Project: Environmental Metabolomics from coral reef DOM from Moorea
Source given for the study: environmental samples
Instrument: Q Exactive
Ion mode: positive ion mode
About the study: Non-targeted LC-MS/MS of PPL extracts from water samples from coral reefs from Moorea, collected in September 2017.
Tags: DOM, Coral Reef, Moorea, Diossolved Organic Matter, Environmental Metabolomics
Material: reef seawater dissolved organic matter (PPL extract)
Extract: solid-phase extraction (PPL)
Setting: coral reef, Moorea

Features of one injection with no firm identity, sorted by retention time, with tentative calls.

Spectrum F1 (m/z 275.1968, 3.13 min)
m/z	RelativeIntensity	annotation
86.0966	55	C5H12N+ (loss of C8H15NO4)
102.0551	15	C4H8NO2+ (loss of C9H19NO2)
104.0707	88	C4H10NO2+ (loss of C9H17NO2)
128.0704	2
151.0735	2
154.1227	2
162.0761	36	C6H12NO4+ (loss of C7H15N)
163.0729	20
177.0884	2
181.0832	2
210.9503	2
225.1096	4
243.1124	6
275.1964	100	precursor
Result: Best ion formula, uncertain: C13H27N2O4+. (p = 0.65)

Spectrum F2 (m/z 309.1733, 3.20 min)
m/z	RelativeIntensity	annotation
107.0859	2
113.0598	30	C6H9O2+ (loss of C8H20O3S)
117.0912	8	C6H13O2+ (loss of C8H16O3S)
131.0701	10	C6H11O3+ (loss of C8H18O2S)
131.0851	2
133.1013	2
134.0813	2
135.0476	91	C5H11O2S+ (loss of C9H18O3)
147.0807	2
161.0634	11	C7H13O2S+ (loss of C7H16O3)
175.1122	2
203.1077	2
231.1022	2
245.1189	2
291.0932	2
291.1264	6
309.1731	100	precursor
Result: Best ion formula, uncertain: C14H29O5S+. (p = 0.59)

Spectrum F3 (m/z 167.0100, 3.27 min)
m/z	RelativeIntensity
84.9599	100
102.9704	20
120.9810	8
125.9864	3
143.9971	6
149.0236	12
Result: Likely calcium adduct ion: CaC3H8N2O2Na+. (p = 0.86)

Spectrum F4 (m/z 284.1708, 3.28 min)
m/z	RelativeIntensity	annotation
87.0443	2
89.0599	18	C4H9O2+ (loss of C7H17NO5)
117.0547	100	C5H9O3+ (loss of C6H17NO4)
133.0861	17	C6H13O3+ (loss of C5H13NO4)
161.0811	6
207.1223	3
267.1442	20	C11H23O7+ (loss of NH3)
Result: [M+NH4]+ of C11H22O7; best candidate, uncertain: COC(=O)COCCOCCOCCOCCO. Class: Carboxylic acids and derivatives. (p = 0.69).
Ranked candidates for C11H22O7 [M+NH4]+: COC(=O)COCCOCCOCCOCCO, p=0.69 | something else, p=0.31

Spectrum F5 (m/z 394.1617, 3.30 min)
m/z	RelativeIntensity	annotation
83.0606	6	C4H7N2+
84.0447	8	C4H6NO+
95.0606	16	C5H7N2+
96.0445	62	C5H6NO+
109.0762	10	C6H9N2+
113.0711	28	C5H9N2O+
114.0552	10	C5H8NO2+
125.0711	50	C6H9N2O+
137.0712	54	C7H9N2O+
138.0551	39	C7H8NO2+
155.0817	100	C7H11N2O2+
167.0818	77	C8H11N2O2+
178.0980	14	C9H12N3O+
179.0819	6	C9H11N2O2+
196.1083	37	C9H14N3O2+ (loss of C9H10O5)
197.0924	78	C9H13N2O3+ (loss of C9H11NO4)
238.1191	15	C11H16N3O3+ (loss of C7H8O4)
256.1295	35	C11H18N3O4+ (loss of C7H6O3)
Result: Best ion formula, uncertain: C18H24N3O7+. (p = 0.60)

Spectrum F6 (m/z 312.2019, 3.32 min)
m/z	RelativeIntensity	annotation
89.0598	15	C4H9O2+
99.0441	4	C5H7O2+
101.0599	13	C5H9O2+
103.0393	5	C4H7O3+
117.0547	100	C5H9O3+ (loss of C8H21NO4)
133.0861	18	C6H13O3+ (loss of C7H17NO4)
161.0817	4
220.0998	4
242.3035	4
248.0920	6
262.0700	5
267.1438	59	C11H23O7+ (loss of C2H7N)
280.0463	4
280.0826	4
280.1159	4
294.1006	7
294.1344	14
312.2061	6
Result: C13H30NO7+; most likely C13H26O7 as [M+NH4]+. No structure assigned. (p = 0.88).
Ranked candidates for C13H26O7 [M+NH4]+: CCOCCOCCOCCOCCOCC(=O)OC, p=0.08 | CCOC(=O)CCOCCOCCOCCOCCO, p=0.07 | something else, p=0.85

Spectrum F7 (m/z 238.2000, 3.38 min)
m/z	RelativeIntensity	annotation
83.0858	9	C6H11+ (loss of C5H17NO4)
87.0442	8	C4H7O2+ (loss of C7H21NO2)
99.0441	28	C5H7O2+ (loss of C6H21NO2)
100.0478	13
101.0595	8	C5H9O2+ (loss of C6H19NO2)
117.0913	100	C6H13O2+ (loss of C5H15NO2)
161.0702	8
164.0709	7
192.1018	8
193.1439	99	C9H21O4+ (loss of C2H7N)
206.0807	8
220.0979	25
220.1341	5
Result: Best ion formula, uncertain: C11H28NO4+. A better scan would help confirm this. (p = 0.65)

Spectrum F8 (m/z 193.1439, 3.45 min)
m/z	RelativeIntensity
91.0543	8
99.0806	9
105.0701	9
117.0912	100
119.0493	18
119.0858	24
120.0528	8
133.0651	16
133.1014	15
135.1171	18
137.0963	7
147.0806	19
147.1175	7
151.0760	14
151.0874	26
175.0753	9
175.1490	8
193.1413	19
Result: C9H21O4+; most likely C9H20O4 as [M+H]+. No structure assigned.

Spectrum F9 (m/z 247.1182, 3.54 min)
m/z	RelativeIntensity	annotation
85.0287	10	C4H5O2+ (loss of C7H14O4)
87.0444	4
103.0391	5	C4H7O3+ (loss of C7H12O3)
113.0235	100	C5H5O3+ (loss of C6H14O3)
171.0656	74	C8H11O4+ (loss of C3H8O2)
Result: Best ion formula, uncertain: C11H19O6+. Possibly formed in the source. (p = 0.80)

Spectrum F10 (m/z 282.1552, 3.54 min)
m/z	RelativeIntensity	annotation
85.0287	2
87.0443	16	C4H7O2+ (loss of C7H17NO5)
103.0391	22	C4H7O3+ (loss of C7H17NO4)
113.0235	30	C5H5O3+ (loss of C6H19NO4)
131.0339	2
157.0499	5
161.0813	8	C7H13O4+ (loss of C4H11NO3)
171.0656	100	C8H11O4+ (loss of C3H13NO3)
189.0761	8	C8H13O5+ (loss of C3H11NO2)
215.0917	7	C10H15O5+ (loss of CH9NO2)
247.1180	32	C11H19O6+ (loss of H2O + NH3)
Result: C11H24NO7+; most likely C11H20O7 as [M+NH4]+. No structure assigned. (p = 0.87)

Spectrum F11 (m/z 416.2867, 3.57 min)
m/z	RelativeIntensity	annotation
89.0600	100	C4H9O2+
133.0863	95	C6H13O3+
177.1124	40	C8H17O4+
221.1394	5	C10H21O5+ (loss of C8H21NO4)
261.1124	5
289.1064	10
317.1020	11
317.1394	11
327.2015	10	C14H31O8+ (loss of C4H11NO)
335.1123	19
335.1487	7
353.1240	16
363.1065	20
371.2285	58	C16H35O9+ (loss of C2H7N)
381.1167	28
381.1574	8
399.1288	11
416.2858	16	precursor
Result: C18H42NO9+; most likely C18H38O9 as [M+NH4]+. No structure assigned. Class: Organooxygen compounds. A better scan would help confirm this. (p = 0.78).
Ranked candidates for C18H38O9 [M+NH4]+: 3,6,9,12,15,18,21,24-octaoxahexacosan-1-ol, CCOCCOCCOCCOCCOCCOCCOCCOCCO, p=0.30 | something else, p=0.70

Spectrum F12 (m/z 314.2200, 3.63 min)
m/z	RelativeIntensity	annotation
87.0443	3
89.0599	64	C4H9O2+
103.0756	100	C5H11O2+
133.0861	46	C6H13O3+ (loss of C7H19NO4)
147.1018	27	C7H15O3+ (loss of C6H17NO4)
177.1127	11
209.1387	3
296.1159	2
297.0973	3
297.1344	4
297.1911	38	C13H29O7+ (loss of NH3)
Result: Best ion formula, uncertain: C13H32NO7+. (p = 0.73).
Ranked candidates for C13H28O7 [M+NH4]+: hexaethylene glycol monomethyl ether, COCCOCCOCCOCCOCCOCCO, p=0.20 | something else, p=0.80

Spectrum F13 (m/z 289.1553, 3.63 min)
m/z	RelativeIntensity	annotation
163.0729	4
214.1105	3
229.1342	10	C14H17N2O+ (loss of C2H4O2)
242.1053	3
257.1288	100	C15H17N2O2+ (loss of CH4O)
289.1557	25	precursor
Result: [M+H]+ of C16H20N2O3; best candidate, uncertain: COC(=O)c1ccc(C)cc1C1=NC(C)(C(C)C)C(=O)N1. (p = 0.62).
Ranked candidates for C16H20N2O3 [M+H]+: COC(=O)c1ccc(C)cc1C1=NC(C)(C(C)C)C(=O)N1, p=0.62 | Imazamethabenz methyl (meta), COC(=O)c1cc(C)ccc1C1=NC(C)(C(C)C)C(=O)N1, p=0.16 | Rollipyrrole, C=CC1=C(C)C(=O)NC1(C=C1NC(=O)C(CC)=C1C)OC, p=0.06 | CCC1=C(C)C(=O)NC1=Cc1[nH]c(C)c(C(=O)OC)c1C, p=0.04 | something else, p=0.12

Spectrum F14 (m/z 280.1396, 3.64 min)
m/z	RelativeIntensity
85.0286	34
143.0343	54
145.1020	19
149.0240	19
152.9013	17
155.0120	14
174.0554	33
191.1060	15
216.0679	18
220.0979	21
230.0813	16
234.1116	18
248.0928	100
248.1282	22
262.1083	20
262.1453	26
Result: Small ions: 85.0286 C4H5O2+. Formula: undetermined. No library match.

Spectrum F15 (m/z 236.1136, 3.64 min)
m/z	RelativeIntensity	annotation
101.0235	3
102.0266	3
117.0547	4	C5H9O3+ (loss of C4H9NO3)
119.0340	3
120.0374	3
143.0342	11	C6H7O4+ (loss of C3H11NO2)
144.0375	24
159.0655	100	C7H11O4+ (loss of C2H7NO2)
204.1022	10
218.1174	5
Result: Likely triacetin, CC(=O)OCC(COC(C)=O)OC(C)=O or a close isomer (C9H14O6, [M+NH4]+). (p = 0.84).
Ranked candidates for C9H14O6 [M+NH4]+: triacetin, CC(=O)OCC(COC(C)=O)OC(C)=O, p=0.42 | something else, p=0.58

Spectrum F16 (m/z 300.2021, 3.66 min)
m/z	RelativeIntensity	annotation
87.0443	100	C4H7O2+
131.0705	19	C6H11O3+ (loss of C6H19NO4)
219.1231	27	C10H19O5+ (loss of C2H11NO2)
237.1338	8	C10H21O6+ (loss of C2H9NO)
Result: [M+NH4]+ of C12H26O7; best candidate, uncertain: Hexaethylene glycol, OCCOCCOCCOCCOCCOCCO. (p = 0.61).
Ranked candidates for C12H26O7 [M+NH4]+: Hexaethylene glycol, OCCOCCOCCOCCOCCOCCO, p=0.61 | something else, p=0.39

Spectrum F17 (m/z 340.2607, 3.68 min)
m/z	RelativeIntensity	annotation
96.0809	24	C6H10N+
113.1075	12	C6H13N2+
114.0915	26	C6H12NO+
120.0808	3
209.1652	57	C12H21N2O+ (loss of C6H13NO2)
226.1918	7	C12H24N3O+ (loss of C6H10O2)
227.1758	24	C12H23N2O2+ (loss of C6H11NO)
228.1594	2
322.2492	100	C18H32N3O2+ (loss of H2O)
340.2601	86	precursor
Result: Likely O=C1CCCCCNC(=O)CCCCCNC(=O)CCCCCN1 (C18H33N3O3, [M+H]+). Class: Lactams. (p = 0.75).
Ranked candidates for C18H33N3O3 [M+H]+: O=C1CCCCCNC(=O)CCCCCNC(=O)CCCCCN1, p=0.75 | something else, p=0.25

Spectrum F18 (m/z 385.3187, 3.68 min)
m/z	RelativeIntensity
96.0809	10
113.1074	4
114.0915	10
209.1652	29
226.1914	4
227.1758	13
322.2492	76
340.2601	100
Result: Mass differences fit C2H7N to 340.2601. Small ions: 96.0809 C6H10N+. Candidate ion formulas, none certain: C20H41N4O3+ 0.48. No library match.

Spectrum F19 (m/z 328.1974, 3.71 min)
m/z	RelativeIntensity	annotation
89.0599	26	C4H9O2+
117.0548	100	C5H9O3+
133.0862	15	C6H13O3+ (loss of C7H17NO5)
161.0811	8	C7H13O4+ (loss of C6H17NO4)
177.1125	5	C8H17O4+ (loss of C5H13NO4)
311.1711	12	C13H27O8+ (loss of NH3)
Result: Likely COC(=O)COCCOCCOCCOCCOCCO (C13H26O8, [M+NH4]+). Class: Carboxylic acids and derivatives. (p = 0.73).
Ranked candidates for C13H26O8 [M+NH4]+: COC(=O)COCCOCCOCCOCCOCCO, p=0.73 | something else, p=0.27

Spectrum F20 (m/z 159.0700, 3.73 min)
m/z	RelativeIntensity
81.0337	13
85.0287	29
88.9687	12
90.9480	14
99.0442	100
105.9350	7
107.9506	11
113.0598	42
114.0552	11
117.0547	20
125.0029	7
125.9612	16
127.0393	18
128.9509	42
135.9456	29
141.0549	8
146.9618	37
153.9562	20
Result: Reads as inorganic or metal-containing ion. A better scan would help confirm this. (p = 0.78)

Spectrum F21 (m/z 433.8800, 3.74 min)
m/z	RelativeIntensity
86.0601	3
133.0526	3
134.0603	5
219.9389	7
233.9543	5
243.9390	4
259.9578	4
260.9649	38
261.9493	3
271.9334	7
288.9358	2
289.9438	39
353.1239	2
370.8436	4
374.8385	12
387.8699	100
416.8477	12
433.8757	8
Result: Reads as inorganic or metal-containing ion. (p = 0.80)

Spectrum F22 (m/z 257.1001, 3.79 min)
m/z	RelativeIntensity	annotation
83.0857	6	C6H11+ (loss of C4H7NaO6)
95.0855	4	C7H11+ (loss of C3H7NaO6)
109.1012	4	C8H13+ (loss of C2H5NaO6)
113.0598	4	C6H9O2+ (loss of C4H9NaO4)
119.0858	3	C9H11+ (loss of CH7NaO6)
121.1016	4	C9H13+ (loss of CH5NaO6)
133.1013	4
135.1168	5
137.0962	4	C9H13O+ (loss of CH5NaO5)
151.0733	9	C7H12NaO2+ (loss of C3H6O4)
163.0731	15	C8H12NaO2+ (loss of C2H6O4)
165.0894	4	C8H14NaO2+ (loss of C2H4O4)
175.1490	7
193.1590	16
195.0997	4	C9H16NaO3+ (loss of CH2O3)
221.1547	11
239.1646	8
257.0999	100	precursor
Result: C10H18NaO6+; most likely C10H18O6 as [M+Na]+. No structure assigned. This ion alone may not settle the call. (p = 0.79)

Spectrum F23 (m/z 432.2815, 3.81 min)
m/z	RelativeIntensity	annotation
87.0442	5	C4H7O2+
89.0599	100	C4H9O2+
133.0861	67	C6H13O3+
177.1124	19	C8H17O4+
221.1387	3
327.2015	2
415.2543	16	C18H39O10+ (loss of NH3)
Result: Likely Nonaethylene glycol, OCCOCCOCCOCCOCCOCCOCCOCCOCCO (C18H38O10, [M+NH4]+). Class: Organooxygen compounds. (p = 0.88).
Ranked candidates for C18H38O10 [M+NH4]+: Nonaethylene glycol, OCCOCCOCCOCCOCCOCCOCCOCCOCCO, p=0.88 | something else, p=0.12

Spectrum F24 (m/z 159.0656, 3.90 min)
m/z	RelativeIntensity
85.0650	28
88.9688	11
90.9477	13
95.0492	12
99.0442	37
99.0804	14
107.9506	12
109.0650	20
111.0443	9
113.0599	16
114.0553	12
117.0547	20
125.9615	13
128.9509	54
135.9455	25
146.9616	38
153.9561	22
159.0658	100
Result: C7H11O4+; most likely C7H10O4 as [M+H]+. No structure assigned.

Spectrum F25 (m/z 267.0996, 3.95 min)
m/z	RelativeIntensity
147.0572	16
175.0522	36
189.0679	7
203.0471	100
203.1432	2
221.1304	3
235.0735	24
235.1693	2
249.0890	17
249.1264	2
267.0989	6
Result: Mass differences fit H2O to 249.0890, CH4O to 235.0735. Candidate ion formulas, none certain: C10H20O6P+ 0.78; C15H16NaO3+ 0.13. If right, neutral C10H19O6P, [M+H]+. Assuming C10H20O6P+: fragment formulas: 249.0890 C10H18O5P+, 235.0735 C9H16O5P+, 203.0471 C8H12O4P+, 189.0679 C8H14O3P+, 175.0522 C7H12O3P+. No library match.
